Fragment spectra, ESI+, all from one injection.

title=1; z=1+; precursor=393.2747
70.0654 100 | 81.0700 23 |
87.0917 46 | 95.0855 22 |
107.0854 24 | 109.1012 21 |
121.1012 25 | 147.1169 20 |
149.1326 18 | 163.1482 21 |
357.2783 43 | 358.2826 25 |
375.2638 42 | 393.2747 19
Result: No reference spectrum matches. No formula scored well. Precursor loses H2O to 375.2638. By mass alone: 121.1012 C9H13+, 87.0917 C4H11N2+, 70.0654 C4H8N+. Possible markers: 70.0654 (proline immonium). Retention 4.5 min.

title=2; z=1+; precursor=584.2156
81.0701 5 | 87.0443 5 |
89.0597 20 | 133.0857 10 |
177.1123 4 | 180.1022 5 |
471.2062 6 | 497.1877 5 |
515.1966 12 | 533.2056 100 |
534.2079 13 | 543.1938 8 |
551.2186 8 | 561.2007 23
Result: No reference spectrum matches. Tentative formulas, best first: C23H38NO16+ 0.41; C21H39NNaO16+ 0.26. By mass alone: 89.0597 C4H9O2+, 87.0443 C4H7O2+, 81.0701 C6H9+. Possible markers: 89.0597 (polyethylene glycol unit). Retention 4.5 min.

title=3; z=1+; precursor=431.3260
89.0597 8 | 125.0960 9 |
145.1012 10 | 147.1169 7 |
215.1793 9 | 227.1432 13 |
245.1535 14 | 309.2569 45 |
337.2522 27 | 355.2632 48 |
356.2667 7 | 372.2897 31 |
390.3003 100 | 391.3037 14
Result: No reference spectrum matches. Tentative formulas, best first: C26H43N2O3+ 0.62. If right, neutral C26H42N2O3, [M+H]+. By mass alone: 147.1169 C11H15+, 145.1012 C11H13+, 89.0597 C4H9O2+. Retention 4.5 min.

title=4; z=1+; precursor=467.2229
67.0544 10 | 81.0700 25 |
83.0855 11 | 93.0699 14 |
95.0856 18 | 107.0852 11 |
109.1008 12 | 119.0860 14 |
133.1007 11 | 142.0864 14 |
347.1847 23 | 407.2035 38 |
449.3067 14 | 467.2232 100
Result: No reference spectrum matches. No formula scored well. Precursor loses C2H4O2 to 407.2035. By mass alone: 95.0856 C7H11+, 93.0699 C7H9+, 81.0700 C6H9+. Retention 4.7 min.

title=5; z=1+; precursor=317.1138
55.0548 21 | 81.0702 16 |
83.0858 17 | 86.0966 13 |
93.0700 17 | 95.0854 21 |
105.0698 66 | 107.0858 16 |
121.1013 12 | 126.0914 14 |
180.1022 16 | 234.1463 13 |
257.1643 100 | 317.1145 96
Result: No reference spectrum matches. No formula scored well. By mass alone: 105.0698 C8H9+, 95.0854 C7H11+, 55.0548 C4H7+. Retention 4.7 min.

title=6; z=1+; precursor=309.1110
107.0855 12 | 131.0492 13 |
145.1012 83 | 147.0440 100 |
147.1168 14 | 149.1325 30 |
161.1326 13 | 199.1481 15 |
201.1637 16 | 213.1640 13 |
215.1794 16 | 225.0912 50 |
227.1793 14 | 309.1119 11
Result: [M+H]+ of C19H16O4; best candidate, uncertain: Bisdemethoxycurcumin, O=C(C=Cc1ccc(O)cc1)CC(=O)C=Cc1ccc(O)cc1. Retention 5.3 min.
Possible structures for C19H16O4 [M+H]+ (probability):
Bisdemethoxycurcumin, O=C(C=Cc1ccc(O)cc1)CC(=O)C=Cc1ccc(O)cc1 (58%)
5-hydroxy-1,7-bis(4-hydroxyphenyl)hepta-1,4,6-trien-3-one, O=C(C=Cc1ccc(O)cc1)C=C(O)C=Cc1ccc(O)cc1 (21%)
something else (21%)

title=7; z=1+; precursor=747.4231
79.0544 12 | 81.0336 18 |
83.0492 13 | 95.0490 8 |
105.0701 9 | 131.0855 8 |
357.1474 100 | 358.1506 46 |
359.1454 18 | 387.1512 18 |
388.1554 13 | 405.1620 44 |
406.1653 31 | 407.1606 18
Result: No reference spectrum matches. No formula scored well. By mass alone: 83.0492 C5H7O+, 81.0336 C5H5O+, 79.0544 C6H7+. Retention 5.4 min.

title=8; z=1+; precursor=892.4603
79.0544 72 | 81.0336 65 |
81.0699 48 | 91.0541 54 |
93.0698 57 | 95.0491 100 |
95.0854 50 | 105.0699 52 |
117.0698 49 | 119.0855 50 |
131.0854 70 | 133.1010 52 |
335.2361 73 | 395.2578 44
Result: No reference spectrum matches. No formula scored well. By mass alone: 131.0854 C10H11+, 81.0336 C5H5O+, 79.0544 C6H7+. Retention 6.1 min.

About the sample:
Species: Homo sapiens
Instrument: Q Exactive
Study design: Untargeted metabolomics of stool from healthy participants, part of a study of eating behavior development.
Clinical group: healthy
Extract: ethanol-water (9:1)
Method: C18 RP-UHPLC, Q Exactive, positive mode
Material: stool
Data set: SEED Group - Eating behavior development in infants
